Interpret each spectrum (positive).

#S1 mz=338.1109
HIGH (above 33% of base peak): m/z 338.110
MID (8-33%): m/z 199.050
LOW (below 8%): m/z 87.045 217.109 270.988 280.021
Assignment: Fragments with one fitting formula: 87.045 C4H7O2+. tR 3.1 min.

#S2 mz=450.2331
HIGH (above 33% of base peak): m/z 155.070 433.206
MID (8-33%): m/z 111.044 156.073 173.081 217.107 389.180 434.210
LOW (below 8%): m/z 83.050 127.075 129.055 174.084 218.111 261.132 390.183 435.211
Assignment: Tentative composition C20H36NO10+. This scan alone may not settle the call. tR 3.1 min.

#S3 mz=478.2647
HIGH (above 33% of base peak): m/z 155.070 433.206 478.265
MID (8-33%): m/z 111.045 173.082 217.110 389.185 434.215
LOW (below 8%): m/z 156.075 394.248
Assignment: Losses from the precursor: C2H7N to 433.206. Fragments with one fitting formula: 173.082 C8H13O4+, 111.045 C6H7O2+. tR 3.1 min.

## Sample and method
Sample origin: Homo sapiens
Instrument: Q Exactive
Study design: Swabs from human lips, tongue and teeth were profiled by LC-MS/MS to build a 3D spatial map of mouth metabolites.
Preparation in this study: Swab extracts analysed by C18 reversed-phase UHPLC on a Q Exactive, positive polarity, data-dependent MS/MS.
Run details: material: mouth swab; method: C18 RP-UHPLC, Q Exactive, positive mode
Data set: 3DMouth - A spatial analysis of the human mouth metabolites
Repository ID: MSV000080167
